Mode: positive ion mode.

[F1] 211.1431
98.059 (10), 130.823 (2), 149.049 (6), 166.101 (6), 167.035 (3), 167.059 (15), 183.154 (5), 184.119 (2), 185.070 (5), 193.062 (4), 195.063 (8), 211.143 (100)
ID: Composition C11H19N2O2+; not identified further. This scan alone may not settle the call. RT 3.9 min.

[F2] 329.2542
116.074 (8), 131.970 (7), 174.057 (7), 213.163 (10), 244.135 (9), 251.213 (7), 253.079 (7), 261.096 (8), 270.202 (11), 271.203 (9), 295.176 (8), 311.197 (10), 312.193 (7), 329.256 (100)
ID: Composition C16H33N4O3+; not identified further. This scan alone may not settle the call. RT 4.0 min.

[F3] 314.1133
112.078 (16), 167.060 (41, C11H7N2+ (loss of C5H9NO4)), 169.086 (6), 175.109 (19), 185.049 (10), 185.072 (33, C11H9N2O+ (loss of C5H7NO3)), 213.064 (49, C12H9N2O2+ (loss of C4H7NO2)), 237.204 (6), 250.097 (17, C15H12N3O+ (loss of CH2O2 + H2O)), 268.102 (20), 269.104 (7), 296.102 (7, C16H14N3O3+ (loss of H2O)), 297.218 (8), 314.114 (100, C16H16N3O4+ (precursor))
ID: Likely formula C16H15N3O4 ([M+H]+, ion C16H16N3O4+). This scan alone may not settle the call. RT 4.0 min.

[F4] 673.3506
116.074 (27), 211.141 (34), 229.157 (53), 233.171 (30), 235.140 (41), 244.123 (66, C5H18N5O6+), 245.111 (50), 262.157 (29), 344.172 (34), 365.223 (28), 440.251 (44), 473.271 (46), 671.415 (34), 673.356 (100, C31H50N6NaO9+ (precursor))
ID: Ion formula probably C31H50N6NaO9+. Another ion of the same compound would help confirm this. RT 4.0 min.

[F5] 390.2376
98.089 (27), 116.064 (19), 132.102 (34, C6H14NO2+), 137.089 (28), 147.064 (31, C6H11O4+), 187.080 (22), 188.104 (19), 188.141 (55, C13H18N+), 189.156 (18), 232.153 (21, C11H22NO4+ (loss of C10H10N2)), 244.122 (33), 277.150 (38), 361.147 (17), 390.240 (100, C21H32N3O4+ (precursor))
ID: Ion formula probably C21H32N3O4+. This scan alone may not settle the call. RT 4.0 min.

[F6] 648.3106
116.072 (25), 187.148 (11, C14H19+), 199.105 (10), 227.097 (15), 229.154 (19), 230.110 (25), 244.114 (11), 245.112 (14), 295.117 (16), 323.120 (10), 363.190 (14), 440.253 (12), 505.263 (11), 648.310 (100, C31H43N7NaO7+ (precursor))
ID: Ion formula probably C31H43N7NaO7+. Another ion of the same compound would help confirm this. RT 4.2 min.

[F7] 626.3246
116.070 (32), 215.139 (23, C10H19N2O3+), 229.153 (100, C11H21N2O3+), 230.151 (18, C10H20N3O3+), 264.142 (22), 273.133 (25), 279.172 (23), 282.145 (23), 326.207 (20), 327.215 (24), 583.332 (20), 623.393 (26), 624.031 (17), 624.369 (21)
ID: Likely formula C31H43N7O7 ([M+H]+, ion C31H44N7O7+). This scan alone may not settle the call. RT 4.2 min.

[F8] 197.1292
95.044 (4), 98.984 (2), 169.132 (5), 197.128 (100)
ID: Ion formula probably C10H17N2O2+. This scan alone may not settle the call. RT 4.3 min.

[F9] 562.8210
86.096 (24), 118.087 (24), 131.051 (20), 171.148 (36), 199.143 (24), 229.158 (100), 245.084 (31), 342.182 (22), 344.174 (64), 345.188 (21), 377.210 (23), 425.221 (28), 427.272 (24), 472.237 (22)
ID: Fragments with one fitting formula: 118.087 C5H12NO2+, 86.096 C5H12N+. Often a marker: 86.096 (leucine or isoleucine immonium); isomers are possible. No confident formula. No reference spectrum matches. RT 4.3 min.

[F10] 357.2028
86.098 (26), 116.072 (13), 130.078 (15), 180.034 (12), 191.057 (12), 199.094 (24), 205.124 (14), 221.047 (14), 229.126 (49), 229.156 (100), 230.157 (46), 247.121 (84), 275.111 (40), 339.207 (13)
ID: Fragments with one fitting formula: 116.072 C5H10NO2+, 86.098 C5H12N+. Often a marker: 86.098 (leucine or isoleucine immonium); isomers are possible. No confident formula. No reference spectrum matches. RT 4.3 min.

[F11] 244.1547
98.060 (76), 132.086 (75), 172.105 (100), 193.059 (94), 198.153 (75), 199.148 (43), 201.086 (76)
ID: Ion formula probably C12H22NO4+. This scan alone may not settle the call. Some main peaks are unassigned, so the spectrum may be mixed. RT 4.5 min.

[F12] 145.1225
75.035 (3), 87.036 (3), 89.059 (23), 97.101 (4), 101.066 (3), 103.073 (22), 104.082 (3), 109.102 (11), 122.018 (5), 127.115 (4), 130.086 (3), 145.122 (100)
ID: Composition C8H17O2+; not identified further. This scan alone may not settle the call. RT 4.6 min.

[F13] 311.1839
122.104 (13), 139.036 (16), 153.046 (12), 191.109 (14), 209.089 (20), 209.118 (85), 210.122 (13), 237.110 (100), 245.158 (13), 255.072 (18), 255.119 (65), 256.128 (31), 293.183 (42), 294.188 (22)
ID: No confident formula. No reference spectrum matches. RT 4.9 min.

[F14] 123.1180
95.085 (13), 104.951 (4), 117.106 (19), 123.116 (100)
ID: Composition C9H15+; not identified further. This scan alone may not settle the call. RT 5.0 min.

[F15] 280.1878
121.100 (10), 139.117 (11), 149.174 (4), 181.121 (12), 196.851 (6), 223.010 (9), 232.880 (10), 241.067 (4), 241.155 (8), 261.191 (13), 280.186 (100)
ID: Composition C14H27NNaO3+; not identified further. Another ion of the same compound would help confirm this. RT 5.0 min.

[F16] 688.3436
116.069 (16), 183.146 (46), 211.144 (43, C11H19N2O2+), 229.159 (21, C16H21O+), 250.063 (15), 268.072 (35, C14H10N3O3+), 326.211 (100), 327.215 (39), 335.148 (76), 336.154 (23), 363.141 (42), 364.146 (34), 573.289 (29), 688.345 (18, C36H46N7O7+ (precursor))
ID: Ion formula probably C36H46N7O7+. RT 5.0 min.

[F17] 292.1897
120.081 (35, C8H10N+ (loss of C9H16O3)), 166.086 (100, C9H12NO2+ (loss of C8H14O)), 167.088 (5), 246.192 (6), 274.183 (3), 292.194 (14, C17H26NO3+ (precursor))
ID: Likely formula C17H25NO3 ([M+H]+, ion C17H26NO3+). This scan alone may not settle the call. RT 5.1 min.
Possible structures for C17H25NO3 [M+H]+ (probability): Phe-C8:0, CCCCCCCC(=O)NC(Cc1ccccc1)C(=O)O 0.17; none of these 0.83

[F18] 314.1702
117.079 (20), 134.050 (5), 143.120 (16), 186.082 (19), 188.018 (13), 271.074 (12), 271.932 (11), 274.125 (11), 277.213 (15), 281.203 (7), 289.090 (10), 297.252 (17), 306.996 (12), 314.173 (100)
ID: Composition C17H25NNaO3+; not identified further. Another ion of the same compound would help confirm this. RT 5.1 min.

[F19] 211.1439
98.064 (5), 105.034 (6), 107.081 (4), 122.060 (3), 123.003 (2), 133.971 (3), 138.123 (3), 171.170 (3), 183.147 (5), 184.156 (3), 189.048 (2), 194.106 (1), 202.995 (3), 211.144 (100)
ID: Ion formula probably C11H19N2O2+. This scan alone may not settle the call. RT 5.1 min.

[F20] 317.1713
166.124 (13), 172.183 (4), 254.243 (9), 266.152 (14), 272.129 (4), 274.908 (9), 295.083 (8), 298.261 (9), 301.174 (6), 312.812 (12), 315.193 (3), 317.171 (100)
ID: Ion formula probably C17H26NaO4+. Another ion of the same compound would help confirm this. RT 5.1 min.

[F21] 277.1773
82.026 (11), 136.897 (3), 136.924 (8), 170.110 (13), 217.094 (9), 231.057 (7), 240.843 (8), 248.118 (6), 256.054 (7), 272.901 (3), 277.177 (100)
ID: Ion formula probably C15H26NaO3+. Another ion of the same compound would help confirm this. RT 5.2 min.

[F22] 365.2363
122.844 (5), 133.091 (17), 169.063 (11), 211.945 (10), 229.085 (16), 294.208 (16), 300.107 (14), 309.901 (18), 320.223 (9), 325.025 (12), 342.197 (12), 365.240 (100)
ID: Ion formula probably C18H34N2NaO4+. Another ion of the same compound would help confirm this. RT 5.2 min.

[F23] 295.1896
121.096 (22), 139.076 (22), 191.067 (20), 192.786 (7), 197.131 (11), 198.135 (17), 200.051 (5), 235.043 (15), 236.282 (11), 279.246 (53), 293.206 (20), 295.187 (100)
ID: Composition C17H27O4+; not identified further. This scan alone may not settle the call. RT 5.2 min.

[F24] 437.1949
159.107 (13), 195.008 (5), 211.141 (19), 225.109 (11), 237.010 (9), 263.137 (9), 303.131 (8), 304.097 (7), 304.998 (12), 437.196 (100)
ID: Ion formula probably C24H30NaO6+. Another ion of the same compound would help confirm this. RT 5.3 min.

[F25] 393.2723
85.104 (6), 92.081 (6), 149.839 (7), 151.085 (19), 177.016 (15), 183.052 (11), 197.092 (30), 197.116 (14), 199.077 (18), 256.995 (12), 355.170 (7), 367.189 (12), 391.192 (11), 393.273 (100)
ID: Ion formula probably C20H38N2NaO4+. Another ion of the same compound would help confirm this. RT 5.4 min.

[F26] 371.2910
112.072 (47), 113.083 (12), 129.099 (25), 129.111 (17), 175.107 (100, C7H15N2O3+ (loss of C13H24O)), 240.961 (11), 244.019 (9), 282.023 (9), 292.804 (11), 329.278 (13, C18H37N2O3+ (loss of C2H2O)), 346.934 (11), 353.276 (36, C20H37N2O3+ (loss of H2O)), 369.298 (16), 371.286 (78, C20H39N2O4+ (precursor))
ID: Ion formula probably C20H39N2O4+. This scan alone may not settle the call. RT 5.4 min.

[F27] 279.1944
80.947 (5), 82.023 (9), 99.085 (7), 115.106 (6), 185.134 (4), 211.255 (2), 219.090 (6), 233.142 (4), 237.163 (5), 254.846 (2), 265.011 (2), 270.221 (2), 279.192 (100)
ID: Ion formula probably C15H28NaO3+. Another ion of the same compound would help confirm this. RT 5.5 min.

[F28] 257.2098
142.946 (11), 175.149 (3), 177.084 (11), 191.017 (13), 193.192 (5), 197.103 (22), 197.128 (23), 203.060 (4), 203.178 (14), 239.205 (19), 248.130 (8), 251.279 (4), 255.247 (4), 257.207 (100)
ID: Precursor loses 3 H2O to 203.178, CH2O2 + H2O to 193.192. No confident formula. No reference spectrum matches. RT 5.5 min.

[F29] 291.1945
117.089 (3), 134.850 (3), 203.117 (8), 203.188 (11), 223.157 (7), 233.131 (13), 233.155 (10, C15H21O2+ (loss of C3H6O)), 235.160 (9), 249.186 (100, C16H25O2+ (loss of C2H2O)), 250.004 (11), 250.189 (16), 255.224 (10), 269.088 (10), 291.194 (63, C18H27O3+ (precursor))
ID: Composition C18H27O3+; not identified further. This scan alone may not settle the call. RT 5.7 min.

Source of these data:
Sample origin: Staphylococcus epidermidis
MS platform: maXis
Preparation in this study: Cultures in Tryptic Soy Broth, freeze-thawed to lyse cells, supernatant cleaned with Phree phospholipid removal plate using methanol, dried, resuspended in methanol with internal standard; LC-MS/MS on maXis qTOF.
Sample metadata: material: bacterial culture supernatant extract; extract: methanol; medium: Tryptic Soy Broth; setting: healthy human skin isolate
Project: Staphylococcus healthy skin isolates
